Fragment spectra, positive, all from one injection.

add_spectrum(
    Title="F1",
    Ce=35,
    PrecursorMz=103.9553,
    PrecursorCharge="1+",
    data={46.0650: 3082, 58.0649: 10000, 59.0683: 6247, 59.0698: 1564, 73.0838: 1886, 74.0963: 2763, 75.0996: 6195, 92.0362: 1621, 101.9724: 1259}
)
No confident formula. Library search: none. tR 83 s.

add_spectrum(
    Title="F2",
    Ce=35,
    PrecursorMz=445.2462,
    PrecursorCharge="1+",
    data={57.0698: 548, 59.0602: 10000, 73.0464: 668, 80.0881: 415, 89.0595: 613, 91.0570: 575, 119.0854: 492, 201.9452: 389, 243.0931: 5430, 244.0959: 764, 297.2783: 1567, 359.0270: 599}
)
Fragments with one fitting formula: 89.0595 C4H9O2+, 59.0602 C2H7N2+, 57.0698 C4H9+. Ranked ion formulas (unconfirmed): C21H38N2O6P+ (73% of fragment height). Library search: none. tR 72 s.

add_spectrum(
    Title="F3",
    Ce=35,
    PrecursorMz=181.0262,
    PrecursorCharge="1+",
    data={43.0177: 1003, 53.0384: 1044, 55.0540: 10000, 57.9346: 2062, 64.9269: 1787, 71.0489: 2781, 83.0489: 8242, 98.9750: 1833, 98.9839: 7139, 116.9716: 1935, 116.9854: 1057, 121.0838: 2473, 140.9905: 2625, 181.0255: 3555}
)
Mass differences fit H3PO4 to 83.0489. Peaks explained: 98.9839 H4O4P+, 83.0489 C5H7O+, 55.0540 C4H7+. Ion formula probably C5H10O5P+. Confidence 0.69. tR 79 s.

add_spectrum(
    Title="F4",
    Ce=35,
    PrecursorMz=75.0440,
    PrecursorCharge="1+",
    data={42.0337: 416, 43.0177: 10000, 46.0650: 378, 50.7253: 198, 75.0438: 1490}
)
Mass differences fit CH4O to 43.0177. Likely formula C3H6O2 ([M+H]+, ion C3H7O2+). Confidence 0.99. tR 79 s.
Candidates for C3H6O2 [M+H]+, with the chance of each: Methyl acetate, COC(C)=O, p=0.41; something else, p=0.59

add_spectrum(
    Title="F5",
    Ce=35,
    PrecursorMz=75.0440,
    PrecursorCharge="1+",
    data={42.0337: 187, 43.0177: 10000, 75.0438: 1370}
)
Mass differences fit CH4O to 43.0177. Likely formula C3H6O2 ([M+H]+, ion C3H7O2+). Confidence 0.99. tR 75 s.
Candidates for C3H6O2 [M+H]+, with the chance of each: Methyl acetate, COC(C)=O, p=0.41; something else, p=0.59

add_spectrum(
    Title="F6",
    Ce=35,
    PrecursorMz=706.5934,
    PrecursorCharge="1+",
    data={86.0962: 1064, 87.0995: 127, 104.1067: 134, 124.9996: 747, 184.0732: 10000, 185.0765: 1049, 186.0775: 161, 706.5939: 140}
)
The ion is C39H82N2O6P+. Likely class: Sphingolipids. What was isolated is the M+1 isotope of that ion. Confidence 0.97. The spectrum may be mixed. tR 78 s.

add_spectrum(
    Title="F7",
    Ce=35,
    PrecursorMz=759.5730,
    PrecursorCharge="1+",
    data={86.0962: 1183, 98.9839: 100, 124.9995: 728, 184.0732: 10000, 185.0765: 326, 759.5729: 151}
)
A weak lead: PC 34:2, C42H80NO8P, [M+H]+. What was isolated is the M+1 isotope of that ion. Confidence 0.50. tR 74 s.

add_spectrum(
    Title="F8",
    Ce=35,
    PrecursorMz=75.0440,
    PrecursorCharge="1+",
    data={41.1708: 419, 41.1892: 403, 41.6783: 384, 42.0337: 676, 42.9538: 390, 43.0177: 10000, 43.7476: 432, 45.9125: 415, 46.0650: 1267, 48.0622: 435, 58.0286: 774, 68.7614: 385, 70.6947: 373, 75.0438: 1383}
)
Mass differences fit CH4O to 43.0177. Likely formula C3H6O2 ([M+H]+, ion C3H7O2+). This spectrum alone may not be enough to confirm it. Confidence 0.70. tR 89 s.
Candidates for C3H6O2 [M+H]+, with the chance of each: Methyl acetate, COC(C)=O, p=0.30; something else, p=0.70

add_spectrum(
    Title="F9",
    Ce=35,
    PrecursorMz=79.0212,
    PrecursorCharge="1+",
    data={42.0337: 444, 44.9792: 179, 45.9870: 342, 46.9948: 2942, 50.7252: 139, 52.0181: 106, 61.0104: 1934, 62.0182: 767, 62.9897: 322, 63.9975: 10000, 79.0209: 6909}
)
Mass differences fit H2O to 61.0104, CH4O to 46.9948. Likely Dimethyl sulfoxide, C[S+](C)[O-] (C2H6OS, [M+H]+). Confidence 0.78. tR 85 s.
Candidates for C2H6OS [M+H]+, with the chance of each: Dimethyl sulfoxide, C[S+](C)[O-], p=0.78; something else, p=0.22

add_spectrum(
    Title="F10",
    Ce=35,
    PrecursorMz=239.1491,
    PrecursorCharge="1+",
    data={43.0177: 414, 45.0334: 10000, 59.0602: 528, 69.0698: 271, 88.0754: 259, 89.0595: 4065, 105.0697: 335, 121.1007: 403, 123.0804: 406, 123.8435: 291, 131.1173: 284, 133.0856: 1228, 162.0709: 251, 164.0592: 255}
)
[M+H]+ of C10H22O6; probably pentaethylene glycol, OCCOCCOCCOCCOCCO or a near isomer. Likely class: Organooxygen compounds. Confidence 0.78. tR 88 s.
Candidates for C10H22O6 [M+H]+, with the chance of each: pentaethylene glycol, OCCOCCOCCOCCOCCO, p=0.48; something else, p=0.52

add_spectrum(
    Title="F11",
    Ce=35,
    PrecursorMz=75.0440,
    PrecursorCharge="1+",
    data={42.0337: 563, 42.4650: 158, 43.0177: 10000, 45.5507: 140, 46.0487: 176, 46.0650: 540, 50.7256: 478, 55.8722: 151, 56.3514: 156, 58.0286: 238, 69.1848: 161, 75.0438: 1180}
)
Mass differences fit CH4O to 43.0177. Likely formula C3H6O2 ([M+H]+, ion C3H7O2+). Confidence 0.99. tR 84 s.
Candidates for C3H6O2 [M+H]+, with the chance of each: Methyl acetate, COC(C)=O, p=0.41; something else, p=0.59

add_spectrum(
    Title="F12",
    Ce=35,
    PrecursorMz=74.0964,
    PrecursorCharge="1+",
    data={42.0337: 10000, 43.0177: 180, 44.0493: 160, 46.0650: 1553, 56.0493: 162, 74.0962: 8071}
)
Mass differences fit C2H4 to 46.0650. The ion is C4H12N+. May be an in-source fragment. Some main peaks are unassigned, so the spectrum may be mixed. tR 77 s.

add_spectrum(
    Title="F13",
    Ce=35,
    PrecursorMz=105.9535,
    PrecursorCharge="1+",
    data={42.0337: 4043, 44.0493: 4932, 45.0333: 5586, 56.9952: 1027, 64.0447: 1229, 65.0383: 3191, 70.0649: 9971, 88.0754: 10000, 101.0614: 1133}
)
No confident formula. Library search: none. tR 86 s.

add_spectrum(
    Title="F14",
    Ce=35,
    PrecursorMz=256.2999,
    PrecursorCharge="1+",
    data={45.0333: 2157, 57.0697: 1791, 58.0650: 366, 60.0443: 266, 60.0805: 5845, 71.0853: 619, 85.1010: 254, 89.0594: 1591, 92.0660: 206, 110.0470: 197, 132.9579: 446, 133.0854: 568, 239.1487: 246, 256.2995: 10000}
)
Fragment formulas: 85.1010 C6H13+, 71.0853 C5H11+, 60.0805 C3H10N+, 58.0650 C3H8N+, 57.0697 C4H9+. [M]+ of C17H38N; probably Trimethyltetradecylammonium, CCCCCCCCCCCCCC[N+](C)(C)C or a near isomer. Likely class: Organonitrogen compounds. Confidence 0.84. tR 80 s.
Candidates for C17H38N [M]+, with the chance of each: Trimethyltetradecylammonium, CCCCCCCCCCCCCC[N+](C)(C)C, p=0.84; something else, p=0.16

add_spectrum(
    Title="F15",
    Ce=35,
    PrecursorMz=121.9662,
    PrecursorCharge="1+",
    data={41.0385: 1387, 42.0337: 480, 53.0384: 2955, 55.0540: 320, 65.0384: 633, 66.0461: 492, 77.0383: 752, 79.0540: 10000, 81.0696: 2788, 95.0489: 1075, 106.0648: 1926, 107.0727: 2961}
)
No confident formula. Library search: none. The spectrum may be mixed. tR 89 s.

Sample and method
Species: Homo sapiens
Mass spectrometer: Thermo Orbitrap Fusion Lumos Tribrid
Health: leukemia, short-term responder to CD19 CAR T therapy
Treatment: untreated control
Method: HILIC positive mode
Material: CAR-T cells
Run details: outcome: Short term responders
Title: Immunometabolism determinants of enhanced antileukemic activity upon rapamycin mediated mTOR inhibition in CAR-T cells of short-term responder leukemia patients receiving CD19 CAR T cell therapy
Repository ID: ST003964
